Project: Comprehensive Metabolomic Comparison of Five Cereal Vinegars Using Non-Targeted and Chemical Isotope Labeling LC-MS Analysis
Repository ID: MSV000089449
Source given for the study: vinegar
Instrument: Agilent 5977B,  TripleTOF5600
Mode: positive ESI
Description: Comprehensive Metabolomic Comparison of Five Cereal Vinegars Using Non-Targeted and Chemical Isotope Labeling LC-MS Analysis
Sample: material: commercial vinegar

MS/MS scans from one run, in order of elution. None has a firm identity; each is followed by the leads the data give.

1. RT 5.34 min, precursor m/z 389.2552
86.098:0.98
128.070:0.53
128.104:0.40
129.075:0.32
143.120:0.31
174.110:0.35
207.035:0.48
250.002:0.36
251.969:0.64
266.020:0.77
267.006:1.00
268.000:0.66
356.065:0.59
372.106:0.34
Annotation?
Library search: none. Formula: undetermined.

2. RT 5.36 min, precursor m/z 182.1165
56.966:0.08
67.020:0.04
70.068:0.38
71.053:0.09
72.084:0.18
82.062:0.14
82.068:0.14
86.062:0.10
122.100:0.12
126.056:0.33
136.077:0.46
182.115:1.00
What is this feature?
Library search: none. Formula: undetermined. Fragments with one fitting formula: 136.077 C8H10NO+, 126.056 C6H8NO2+. Possible markers: 136.077 (tyrosine immonium).

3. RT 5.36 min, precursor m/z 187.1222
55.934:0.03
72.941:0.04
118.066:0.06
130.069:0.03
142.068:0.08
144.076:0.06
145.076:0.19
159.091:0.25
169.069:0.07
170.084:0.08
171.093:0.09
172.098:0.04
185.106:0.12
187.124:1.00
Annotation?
Likely formula C12H14N2 ([M+H]+, ion C12H15N2+).

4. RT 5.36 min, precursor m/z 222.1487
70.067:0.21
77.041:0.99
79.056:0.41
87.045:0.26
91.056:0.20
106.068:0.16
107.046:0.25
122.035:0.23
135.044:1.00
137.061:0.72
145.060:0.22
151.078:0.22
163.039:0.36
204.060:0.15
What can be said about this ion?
The ion is C13H20NO2+. Some main peaks are unassigned, so the spectrum may be mixed.

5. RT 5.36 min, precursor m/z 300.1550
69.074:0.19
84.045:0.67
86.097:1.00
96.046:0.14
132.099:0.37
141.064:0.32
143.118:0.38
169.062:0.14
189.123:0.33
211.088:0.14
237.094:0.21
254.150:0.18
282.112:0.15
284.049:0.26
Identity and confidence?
Tentative composition C13H22N3O5+. This spectrum alone may not be enough to confirm it.
Assigned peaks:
84.045 C4H6NO+
86.097 C5H12N+
143.118 C7H15N2O+ loss of C6H7NO4
169.062 C7H9N2O3+ loss of C6H13NO2
189.123 C8H17N2O3+ loss of C5H5NO2
211.088 C13H11N2O+ loss of H11NO4
254.150 C12H20N3O3+ loss of CH2O2

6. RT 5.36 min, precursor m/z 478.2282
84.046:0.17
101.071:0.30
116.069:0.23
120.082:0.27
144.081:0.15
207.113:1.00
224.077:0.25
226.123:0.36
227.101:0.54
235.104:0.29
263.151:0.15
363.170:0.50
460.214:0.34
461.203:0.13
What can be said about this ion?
Tentative composition C22H32N5O7+.
Assigned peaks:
101.071 C4H9N2O+
144.081 C10H10N+
207.113 C11H15N2O2+
224.077 C7H14NO7+
226.123 C15H16NO+
235.104 C7H15N4O5+
461.203 C22H29N4O7+ loss of NH3

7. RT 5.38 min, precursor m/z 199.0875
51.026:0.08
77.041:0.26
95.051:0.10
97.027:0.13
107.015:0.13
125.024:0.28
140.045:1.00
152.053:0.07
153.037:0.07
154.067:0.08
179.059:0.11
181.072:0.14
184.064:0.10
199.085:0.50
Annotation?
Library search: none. Formula: undetermined.

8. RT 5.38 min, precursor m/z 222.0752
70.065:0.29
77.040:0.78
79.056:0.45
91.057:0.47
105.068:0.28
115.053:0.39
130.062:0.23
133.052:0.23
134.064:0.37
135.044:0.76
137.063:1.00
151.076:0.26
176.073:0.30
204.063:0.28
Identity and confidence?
Likely formula C11H11NO4 ([M+H]+, ion C11H12NO4+). Some main peaks are unassigned, so the spectrum may be mixed.

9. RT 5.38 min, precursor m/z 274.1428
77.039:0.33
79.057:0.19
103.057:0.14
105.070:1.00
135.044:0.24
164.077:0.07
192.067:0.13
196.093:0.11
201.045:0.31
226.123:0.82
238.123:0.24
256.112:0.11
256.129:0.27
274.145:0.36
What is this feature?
Likely formula C16H19NO3 ([M+H]+, ion C16H20NO3+).
Assigned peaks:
77.039 C6H5+ loss of C10H15NO3
105.070 C8H9+ loss of C8H11NO3
135.044 C8H7O2+ loss of C8H13NO
192.067 C10H10NO3+ loss of C6H10
226.123 C15H16NO+ loss of CH4O2
238.123 C16H16NO+ loss of 2 H2O
256.112 C16H16O3+•
274.145 C16H20NO3+ (precursor)

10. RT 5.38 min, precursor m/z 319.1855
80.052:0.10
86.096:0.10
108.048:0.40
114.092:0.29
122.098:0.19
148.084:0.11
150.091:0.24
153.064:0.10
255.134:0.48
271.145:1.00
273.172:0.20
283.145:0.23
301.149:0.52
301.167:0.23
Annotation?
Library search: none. Formula: undetermined. Fragments with one fitting formula: 86.096 C5H12N+.

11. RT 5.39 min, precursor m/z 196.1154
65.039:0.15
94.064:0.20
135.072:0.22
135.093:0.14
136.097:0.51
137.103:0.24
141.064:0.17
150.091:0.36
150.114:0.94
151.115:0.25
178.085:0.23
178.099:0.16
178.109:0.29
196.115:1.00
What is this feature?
Tentative composition C10H15N2O2+. The selected precursor is its M+1 isotope peak.

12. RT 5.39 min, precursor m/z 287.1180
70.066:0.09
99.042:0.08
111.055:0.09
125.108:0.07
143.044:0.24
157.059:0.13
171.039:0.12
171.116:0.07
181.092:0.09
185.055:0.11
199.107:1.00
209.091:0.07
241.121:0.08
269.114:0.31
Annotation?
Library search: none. Formula: undetermined. Fragments with one fitting formula: 125.108 C7H13N2+, 70.066 C4H8N+.

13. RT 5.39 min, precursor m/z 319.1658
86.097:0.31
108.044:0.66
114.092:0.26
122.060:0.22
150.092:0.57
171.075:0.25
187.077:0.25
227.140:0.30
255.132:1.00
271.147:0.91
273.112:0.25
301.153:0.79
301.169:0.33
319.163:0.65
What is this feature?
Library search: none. Formula: undetermined. Fragments with one fitting formula: 150.092 C9H12NO+, 86.097 C5H12N+.

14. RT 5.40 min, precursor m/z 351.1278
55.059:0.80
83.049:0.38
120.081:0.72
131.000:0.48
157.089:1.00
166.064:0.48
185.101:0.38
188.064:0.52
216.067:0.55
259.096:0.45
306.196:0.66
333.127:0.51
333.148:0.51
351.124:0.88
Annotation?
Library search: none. Formula: undetermined. Fragments with one fitting formula: 120.081 C8H10N+. Possible markers: 120.081 (phenylalanine immonium).

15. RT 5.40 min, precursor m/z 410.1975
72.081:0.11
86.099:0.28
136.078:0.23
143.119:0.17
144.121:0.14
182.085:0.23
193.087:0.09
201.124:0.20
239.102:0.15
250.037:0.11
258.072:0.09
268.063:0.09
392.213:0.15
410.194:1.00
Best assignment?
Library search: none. Formula: undetermined. Fragments with one fitting formula: 143.119 C7H15N2O+, 72.081 C4H10N+.

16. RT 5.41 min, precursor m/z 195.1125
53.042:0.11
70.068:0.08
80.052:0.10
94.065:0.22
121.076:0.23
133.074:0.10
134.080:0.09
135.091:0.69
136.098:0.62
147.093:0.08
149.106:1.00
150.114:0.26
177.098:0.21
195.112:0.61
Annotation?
Tentative composition C10H15N2O2+. This spectrum alone may not be enough to confirm it.

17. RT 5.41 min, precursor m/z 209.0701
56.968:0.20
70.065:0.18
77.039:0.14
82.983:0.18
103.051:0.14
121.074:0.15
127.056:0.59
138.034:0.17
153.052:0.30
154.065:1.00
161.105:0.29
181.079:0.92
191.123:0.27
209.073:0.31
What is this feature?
Tentative composition C13H9N2O+. Some main peaks are unassigned, so the spectrum may be mixed.

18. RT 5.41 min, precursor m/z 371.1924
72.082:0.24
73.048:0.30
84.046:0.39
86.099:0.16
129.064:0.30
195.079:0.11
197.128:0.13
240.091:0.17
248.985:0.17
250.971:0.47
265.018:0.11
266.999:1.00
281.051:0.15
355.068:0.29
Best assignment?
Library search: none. Formula: undetermined. Fragments with one fitting formula: 72.082 C4H10N+.

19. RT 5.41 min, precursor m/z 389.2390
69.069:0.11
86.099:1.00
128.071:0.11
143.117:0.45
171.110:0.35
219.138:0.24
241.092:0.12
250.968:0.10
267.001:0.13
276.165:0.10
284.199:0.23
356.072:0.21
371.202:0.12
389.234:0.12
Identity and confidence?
Tentative composition C17H33N4O6+.

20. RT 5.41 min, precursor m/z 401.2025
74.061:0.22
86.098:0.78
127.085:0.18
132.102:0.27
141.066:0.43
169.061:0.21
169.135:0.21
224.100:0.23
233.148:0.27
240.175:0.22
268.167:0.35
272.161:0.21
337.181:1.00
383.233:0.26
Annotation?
Tentative composition C17H29N4O7+.
Assigned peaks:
74.061 C3H8NO+
86.098 C5H12N+
132.102 C6H14NO2+
141.066 C6H9N2O2+
169.061 C7H9N2O3+
169.135 C9H17N2O+
268.167 C13H22N3O3+ loss of C4H7NO4
272.161 C12H22N3O4+ loss of C5H7NO3

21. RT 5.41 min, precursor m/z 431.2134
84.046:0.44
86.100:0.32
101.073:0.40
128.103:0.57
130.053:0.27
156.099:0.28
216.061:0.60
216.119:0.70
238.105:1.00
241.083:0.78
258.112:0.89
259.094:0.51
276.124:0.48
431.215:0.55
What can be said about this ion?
Tentative composition C18H31N4O8+.
Assigned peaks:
130.053 C8H6N2+•
216.061 C7H10N3O5+
241.083 C10H13N2O5+ loss of C8H18N2O3
258.112 C15H16NO3+ loss of C3H15N3O5
259.094 C10H15N2O6+ loss of C8H16N2O2
276.124 C15H18NO4+ loss of C3H13N3O4
431.215 C18H31N4O8+ (precursor)

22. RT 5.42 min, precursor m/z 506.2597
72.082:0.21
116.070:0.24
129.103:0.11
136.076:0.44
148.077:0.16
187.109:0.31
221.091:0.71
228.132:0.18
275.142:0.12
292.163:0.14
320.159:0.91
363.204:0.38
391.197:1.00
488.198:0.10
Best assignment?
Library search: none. Formula: undetermined. Fragments with one fitting formula: 129.103 C6H13N2O+, 116.070 C5H10NO2+.

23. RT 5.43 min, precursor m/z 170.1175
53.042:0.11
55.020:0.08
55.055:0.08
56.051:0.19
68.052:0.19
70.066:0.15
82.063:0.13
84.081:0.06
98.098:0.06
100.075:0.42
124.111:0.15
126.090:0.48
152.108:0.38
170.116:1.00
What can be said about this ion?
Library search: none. Formula: undetermined. Precursor loses H2O to 152.108. Fragments with one fitting formula: 152.108 C9H14NO+, 84.081 C5H10N+, 70.066 C4H8N+, 55.055 C4H7+. Possible markers: 70.066 (proline immonium).

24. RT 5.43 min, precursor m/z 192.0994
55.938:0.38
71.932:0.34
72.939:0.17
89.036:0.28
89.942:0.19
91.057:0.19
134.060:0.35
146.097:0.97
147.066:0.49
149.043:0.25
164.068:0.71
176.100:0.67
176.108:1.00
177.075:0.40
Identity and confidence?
The ion is C9H15NNaO2+. This ion alone may not settle the call.

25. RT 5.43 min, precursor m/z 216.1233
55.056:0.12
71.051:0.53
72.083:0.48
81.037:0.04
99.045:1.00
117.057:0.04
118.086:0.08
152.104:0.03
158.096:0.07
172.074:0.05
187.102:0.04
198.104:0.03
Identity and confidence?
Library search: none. Formula: undetermined. Fragments with one fitting formula: 118.086 C5H12NO2+.

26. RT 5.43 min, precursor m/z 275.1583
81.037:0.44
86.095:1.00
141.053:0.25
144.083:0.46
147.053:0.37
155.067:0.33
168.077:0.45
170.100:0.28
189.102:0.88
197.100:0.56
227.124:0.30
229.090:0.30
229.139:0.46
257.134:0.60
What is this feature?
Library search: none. Formula: undetermined.

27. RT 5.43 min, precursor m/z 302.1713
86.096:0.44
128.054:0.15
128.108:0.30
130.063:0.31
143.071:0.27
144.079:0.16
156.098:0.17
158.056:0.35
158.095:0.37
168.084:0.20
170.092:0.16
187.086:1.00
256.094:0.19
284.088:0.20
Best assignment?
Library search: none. Formula candidates: C13H24N3O5+ (score 0.09, explains 58%). Fragments with one fitting formula: 143.071 C7H11O3+, 86.096 C5H12N+. Possible markers: 86.096 (leucine or isoleucine immonium).

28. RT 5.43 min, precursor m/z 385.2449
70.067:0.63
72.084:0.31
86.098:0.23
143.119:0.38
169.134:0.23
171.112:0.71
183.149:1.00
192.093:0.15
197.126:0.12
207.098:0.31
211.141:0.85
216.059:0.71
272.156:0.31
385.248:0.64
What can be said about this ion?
Tentative composition C18H33N4O5+.
Assigned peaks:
143.119 C7H15N2O+
169.134 C9H17N2O+
171.112 C8H15N2O2+
183.149 C10H19N2O+
192.093 C15H12+•
197.126 C5H17N4O4+ loss of C13H16O
207.098 C7H15N2O5+ loss of C11H18N2
211.141 C6H19N4O4+ loss of C12H14O
385.248 C18H33N4O5+ (precursor)

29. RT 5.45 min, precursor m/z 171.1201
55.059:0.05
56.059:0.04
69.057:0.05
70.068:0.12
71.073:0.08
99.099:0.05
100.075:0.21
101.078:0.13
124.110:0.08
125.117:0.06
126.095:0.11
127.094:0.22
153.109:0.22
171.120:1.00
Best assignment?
The ion is C9H16NO2+. The selected precursor is its M+1 isotope peak.
